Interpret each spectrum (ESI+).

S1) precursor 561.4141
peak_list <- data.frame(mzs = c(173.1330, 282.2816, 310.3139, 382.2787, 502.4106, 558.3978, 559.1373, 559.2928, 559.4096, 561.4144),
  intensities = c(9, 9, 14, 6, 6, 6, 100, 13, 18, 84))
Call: Ion formula probably C32H58NaO6+. This scan alone may not settle the call. Much of the strong signal is not assigned to this ion. RT = 5.4 min

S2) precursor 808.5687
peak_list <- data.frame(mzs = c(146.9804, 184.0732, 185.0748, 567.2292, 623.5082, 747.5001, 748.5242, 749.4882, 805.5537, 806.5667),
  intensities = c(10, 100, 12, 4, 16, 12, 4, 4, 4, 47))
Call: Ion formula probably C42H83NO11P+. Estimated probability 0.58. RT = 5.4 min.
Structure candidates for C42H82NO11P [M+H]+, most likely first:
- CCCCCCCCCCCCCCCC(=O)OCC(COP(=O)([O-])OCC[N+](C)(C)C)OC(=O)CCCCCCCC1OOC(CCCCCCCC)O1 (0.43)
- other (0.57)
Fragment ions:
- 749.4882 C39H74O11P+ loss of C3H9N
- 184.0732 C5H15NO4P+

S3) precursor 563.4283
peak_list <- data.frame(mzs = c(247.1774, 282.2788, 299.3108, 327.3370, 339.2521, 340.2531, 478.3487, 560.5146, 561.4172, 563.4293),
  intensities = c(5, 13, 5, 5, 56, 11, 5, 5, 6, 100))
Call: C32H60NaO6+; most likely C32H60O6 as [M+Na]+. No structure assigned. This scan alone may not settle the call. Estimated probability 0.70. RT = 5.5 min

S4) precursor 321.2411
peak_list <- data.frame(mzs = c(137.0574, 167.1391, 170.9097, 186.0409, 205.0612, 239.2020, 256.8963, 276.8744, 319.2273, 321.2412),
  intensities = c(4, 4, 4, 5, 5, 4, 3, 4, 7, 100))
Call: Ion formula probably C20H33O3+. This scan alone may not settle the call. RT = 4.8 min

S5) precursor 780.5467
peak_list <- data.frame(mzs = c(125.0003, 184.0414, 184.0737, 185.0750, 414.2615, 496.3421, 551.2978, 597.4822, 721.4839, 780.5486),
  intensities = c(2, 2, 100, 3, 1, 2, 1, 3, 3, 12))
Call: Ion formula probably C44H79NO8P+. This scan alone may not settle the call. Estimated probability 0.55. RT = 5.9 min

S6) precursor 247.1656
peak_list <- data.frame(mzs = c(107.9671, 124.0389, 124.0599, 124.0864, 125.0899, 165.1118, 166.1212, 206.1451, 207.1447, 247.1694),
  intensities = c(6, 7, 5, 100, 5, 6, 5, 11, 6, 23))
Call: Ion formula probably C12H19N6+. This scan alone may not settle the call. Estimated probability 0.86. RT = 6.0 min.
Fragment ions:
- 247.1694 precursor
- 165.1118 C8H13N4+ loss of C4H6N2
- 124.0864 C6H10N3+ loss of C6H9N3

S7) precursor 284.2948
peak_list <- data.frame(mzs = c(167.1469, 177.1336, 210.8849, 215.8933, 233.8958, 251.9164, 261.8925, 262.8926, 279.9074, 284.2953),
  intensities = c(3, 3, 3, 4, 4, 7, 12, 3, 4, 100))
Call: Ion formula probably C18H38NO+. RT = 5.5 min

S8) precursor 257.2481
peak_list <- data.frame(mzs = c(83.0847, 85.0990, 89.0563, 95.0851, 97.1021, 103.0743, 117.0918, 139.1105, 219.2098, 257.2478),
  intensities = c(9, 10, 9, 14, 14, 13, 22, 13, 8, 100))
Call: C16H33O2+; most likely C16H32O2 as [M+H]+. No structure assigned. RT = 5.4 min

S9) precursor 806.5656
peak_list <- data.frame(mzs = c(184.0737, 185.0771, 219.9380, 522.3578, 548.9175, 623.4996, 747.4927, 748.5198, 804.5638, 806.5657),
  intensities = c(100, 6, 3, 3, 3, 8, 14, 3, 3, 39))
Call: C46H81NO8P+; most likely C46H80NO8P as [M+H]+. No structure assigned. Likely class: Glycerophospholipids. Estimated probability 0.84. RT = 5.3 min.
Fragment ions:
- 747.4927 C43H72O8P+ loss of C3H9N

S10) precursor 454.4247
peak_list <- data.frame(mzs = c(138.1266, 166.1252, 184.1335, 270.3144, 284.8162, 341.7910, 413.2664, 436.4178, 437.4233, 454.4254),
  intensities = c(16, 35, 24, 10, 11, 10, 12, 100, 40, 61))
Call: Ion formula probably C28H56NO3+. Estimated probability 0.83. RT = 5.9 min.
Fragment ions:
- 454.4254 precursor
- 436.4178 C28H54NO2+ loss of H2O
- 270.3144 C18H40N+ loss of C10H16O3
- 184.1335 C10H18NO2+
- 138.1266 C9H16N+

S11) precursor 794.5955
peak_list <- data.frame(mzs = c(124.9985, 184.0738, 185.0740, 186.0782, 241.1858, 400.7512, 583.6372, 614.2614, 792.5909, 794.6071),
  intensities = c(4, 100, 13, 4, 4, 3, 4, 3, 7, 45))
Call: Tentatively the lipid PC O-38:6 (C46H82NO7P, [M+H]+). The selected precursor is its M+2 isotope peak. Estimated probability 0.61. RT = 5.8 min

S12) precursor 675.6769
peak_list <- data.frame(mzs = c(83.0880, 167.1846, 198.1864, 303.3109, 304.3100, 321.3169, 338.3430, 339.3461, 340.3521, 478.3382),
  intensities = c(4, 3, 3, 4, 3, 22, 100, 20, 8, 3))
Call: Composition C44H87N2O2+; not identified further. This scan alone may not settle the call. Estimated probability 0.95. RT = 5.9 min.
Fragment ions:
- 338.3430 C22H44NO+
- 321.3169 C22H41O+

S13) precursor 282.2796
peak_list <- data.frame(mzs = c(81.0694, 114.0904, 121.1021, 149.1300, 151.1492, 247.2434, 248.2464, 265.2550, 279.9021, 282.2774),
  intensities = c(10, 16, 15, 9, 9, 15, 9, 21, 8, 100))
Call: Composition C18H36NO+; not identified further. RT = 5.2 min

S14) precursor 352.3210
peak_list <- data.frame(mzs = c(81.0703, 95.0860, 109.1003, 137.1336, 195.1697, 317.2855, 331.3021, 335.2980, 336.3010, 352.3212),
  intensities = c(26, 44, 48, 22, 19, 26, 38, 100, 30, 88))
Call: Ion formula probably C22H42NO2+. Estimated probability 0.86. RT = 5.1 min.
Fragment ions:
- 352.3212 precursor
- 335.2980 C22H39O2+ loss of NH3
- 317.2855 C22H37O+ loss of H2O + NH3
- 137.1336 C10H17+
- 109.1003 C8H13+
- 95.0860 C7H11+
- 81.0703 C6H9+

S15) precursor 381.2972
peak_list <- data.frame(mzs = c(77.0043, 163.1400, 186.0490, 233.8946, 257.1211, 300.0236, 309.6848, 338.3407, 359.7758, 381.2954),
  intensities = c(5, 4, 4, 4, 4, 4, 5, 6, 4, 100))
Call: Composition C21H42NaO4+; not identified further. This ion alone may not settle the call. RT = 5.5 min

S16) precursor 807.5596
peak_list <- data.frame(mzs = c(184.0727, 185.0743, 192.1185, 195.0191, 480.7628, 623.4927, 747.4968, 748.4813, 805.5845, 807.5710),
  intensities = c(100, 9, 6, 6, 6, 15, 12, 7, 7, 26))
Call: Ion formula probably C45H80N2O8P+. This scan alone may not settle the call. Estimated probability 0.56. RT = 5.1 min.
Fragment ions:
- 807.5710 precursor
- 747.4968 C43H72O8P+ loss of C2H8N2
- 184.0727 C5H15NO4P+

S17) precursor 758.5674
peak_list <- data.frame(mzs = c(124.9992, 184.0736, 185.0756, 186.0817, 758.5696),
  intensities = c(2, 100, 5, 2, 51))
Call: Tentatively the lipid PC 34:2 (C42H80NO8P, [M+H]+). Estimated probability 0.54. RT = 5.2 min

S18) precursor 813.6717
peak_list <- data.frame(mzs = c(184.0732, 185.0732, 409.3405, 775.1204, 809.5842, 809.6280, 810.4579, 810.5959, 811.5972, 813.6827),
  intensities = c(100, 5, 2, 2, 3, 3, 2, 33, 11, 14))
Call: Probably SM 42:3;O2, C47H91N2O6P, as [M+H]+. The selected precursor is its M+2 isotope peak. Estimated probability 0.73. RT = 5.4 min

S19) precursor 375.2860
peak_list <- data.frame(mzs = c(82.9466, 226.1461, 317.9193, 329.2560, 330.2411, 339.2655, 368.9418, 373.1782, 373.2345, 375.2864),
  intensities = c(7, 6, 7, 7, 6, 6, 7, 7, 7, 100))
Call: Ion formula probably C22H40NaO3+. This ion alone may not settle the call. RT = 5.3 min

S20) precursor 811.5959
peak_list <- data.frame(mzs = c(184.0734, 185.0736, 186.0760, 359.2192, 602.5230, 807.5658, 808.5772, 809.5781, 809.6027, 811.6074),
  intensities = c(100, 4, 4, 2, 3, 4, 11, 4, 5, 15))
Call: Tentatively the lipid PC 38:4 (C46H84NO8P, [M+H]+). The selected precursor is its M+1 isotope peak. Estimated probability 0.63. RT = 5.8 min

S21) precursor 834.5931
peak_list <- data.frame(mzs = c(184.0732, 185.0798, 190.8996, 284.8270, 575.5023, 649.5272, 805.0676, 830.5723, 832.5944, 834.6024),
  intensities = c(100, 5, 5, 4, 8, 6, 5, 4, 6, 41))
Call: Ion formula probably C48H85NO8P+. Estimated probability 0.65. RT = 5.2 min.
Fragment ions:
- 834.6024 precursor
- 575.5023 C37H67O4+
- 185.0798 C9H13O4+
- 184.0732 C5H15NO4P+

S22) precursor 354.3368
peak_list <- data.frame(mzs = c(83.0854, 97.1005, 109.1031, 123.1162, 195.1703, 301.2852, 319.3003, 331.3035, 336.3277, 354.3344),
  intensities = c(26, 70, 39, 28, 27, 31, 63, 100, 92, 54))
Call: Composition C22H44NO2+; not identified further. Estimated probability 0.94. RT = 5.3 min.
Fragment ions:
- 354.3344 precursor
- 336.3277 C22H42NO+ loss of H2O
- 319.3003 C22H39O+ loss of H2O + NH3
- 123.1162 C9H15+
- 109.1031 C8H13+
- 97.1005 C7H13+
- 83.0854 C6H11+

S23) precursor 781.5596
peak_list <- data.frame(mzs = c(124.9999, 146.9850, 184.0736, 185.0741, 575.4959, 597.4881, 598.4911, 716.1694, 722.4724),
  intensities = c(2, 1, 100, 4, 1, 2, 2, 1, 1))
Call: Tentatively the lipid PC 36:5 (C44H78NO8P, [M+H]+). The selected precursor is its M+1 isotope peak. Estimated probability 0.67. RT = 5.2 min

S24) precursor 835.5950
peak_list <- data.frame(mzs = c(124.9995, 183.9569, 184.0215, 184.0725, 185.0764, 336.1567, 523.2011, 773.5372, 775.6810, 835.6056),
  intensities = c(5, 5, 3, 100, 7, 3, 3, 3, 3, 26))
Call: Ion formula probably C47H84N2O8P+. Estimated probability 0.75. RT = 5.4 min.
Fragment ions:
- 835.6056 precursor
- 184.0725 C5H15NO4P+

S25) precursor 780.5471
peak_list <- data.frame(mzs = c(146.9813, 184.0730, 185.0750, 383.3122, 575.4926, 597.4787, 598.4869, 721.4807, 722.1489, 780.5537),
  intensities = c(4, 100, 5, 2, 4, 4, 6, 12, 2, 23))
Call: Ion formula probably C42H80NNaO8P+. Likely class: Glycerophospholipids. Estimated probability 0.62. RT = 5.0 min.
Fragment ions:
- 780.5537 precursor
- 721.4807 C39H71NaO8P+ loss of C3H9N

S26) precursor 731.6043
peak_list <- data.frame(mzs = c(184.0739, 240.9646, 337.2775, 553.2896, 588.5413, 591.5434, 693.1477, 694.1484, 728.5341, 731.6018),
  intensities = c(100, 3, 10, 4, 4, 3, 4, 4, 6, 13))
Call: Ion formula probably C41H84N2O6P+. Likely class: Sphingolipids. Estimated probability 0.89. RT = 5.8 min

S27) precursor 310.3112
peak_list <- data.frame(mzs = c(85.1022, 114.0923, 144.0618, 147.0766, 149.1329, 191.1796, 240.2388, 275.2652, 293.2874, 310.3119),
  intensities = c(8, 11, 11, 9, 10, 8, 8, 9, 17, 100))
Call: Ion formula probably C20H40NO+. This scan alone may not settle the call. RT = 5.6 min

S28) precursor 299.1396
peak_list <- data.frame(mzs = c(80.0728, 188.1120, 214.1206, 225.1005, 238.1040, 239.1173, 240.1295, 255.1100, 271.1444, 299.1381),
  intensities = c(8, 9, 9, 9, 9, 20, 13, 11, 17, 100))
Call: Ion formula probably C17H19N2O3+. Estimated probability 0.83. RT = 5.8 min.
Fragment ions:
- 299.1381 precursor
- 271.1444 C16H19N2O2+ loss of CO
- 255.1100 C15H15N2O2+ loss of C2H4O
- 239.1173 C15H15N2O+ loss of C2H4O2
- 225.1005 C14H13N2O+ loss of C3H6O2
- 214.1206 C14H16NO+ loss of C3H3NO2

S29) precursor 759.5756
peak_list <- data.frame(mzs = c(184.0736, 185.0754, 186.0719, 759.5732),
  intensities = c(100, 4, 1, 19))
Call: Tentatively the lipid PC 34:2 (C42H80NO8P, [M+H]+). The selected precursor is its M+1 isotope peak. Estimated probability 0.50. RT = 5.2 min

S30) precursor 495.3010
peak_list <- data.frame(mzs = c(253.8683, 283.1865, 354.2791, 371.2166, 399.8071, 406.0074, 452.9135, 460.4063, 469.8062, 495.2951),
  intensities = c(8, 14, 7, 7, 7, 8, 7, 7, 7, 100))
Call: Composition C29H45NaO3P+; not identified further. This ion alone may not settle the call. RT = 5.9 min

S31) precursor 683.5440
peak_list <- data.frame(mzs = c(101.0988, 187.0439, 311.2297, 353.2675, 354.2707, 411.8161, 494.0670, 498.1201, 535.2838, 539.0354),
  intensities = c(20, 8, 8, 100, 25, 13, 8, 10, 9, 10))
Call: Composition C38H76NaO8+; not identified further. This scan alone may not settle the call. Estimated probability 0.90. RT = 5.2 min.
Fragment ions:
- 187.0439 C4H11O8+

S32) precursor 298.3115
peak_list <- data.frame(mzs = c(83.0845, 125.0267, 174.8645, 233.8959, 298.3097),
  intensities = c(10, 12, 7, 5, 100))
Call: Ion formula probably C19H40NO+. This scan alone may not settle the call. RT = 5.7 min

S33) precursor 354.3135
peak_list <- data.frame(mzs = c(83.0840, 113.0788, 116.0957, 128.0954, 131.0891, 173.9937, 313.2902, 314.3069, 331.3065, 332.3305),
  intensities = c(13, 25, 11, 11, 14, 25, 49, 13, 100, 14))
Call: Ion formula probably C23H41NNa+. This ion alone may not settle the call. Much of the strong signal is not assigned to this ion. RT = 4.9 min

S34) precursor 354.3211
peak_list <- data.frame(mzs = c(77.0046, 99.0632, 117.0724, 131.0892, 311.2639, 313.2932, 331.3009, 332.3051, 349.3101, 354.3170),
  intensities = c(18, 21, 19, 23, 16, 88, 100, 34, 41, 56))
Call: Unassigned. RT = 5.7 min

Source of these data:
Sample origin: Homo sapiens
Mass spectrometer: maXis
Preparation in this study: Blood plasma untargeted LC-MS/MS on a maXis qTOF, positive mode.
Sample metadata: material: blood plasma; clinical group: before antibiotics; treatment: probe drugs (omeprazole, dextromethorphan, caffeine, midazolam); method: LC-MS/MS positive mode maXis; time: 360 min after dosing
Data set: INN - Drug Metabolism Blood
Accession: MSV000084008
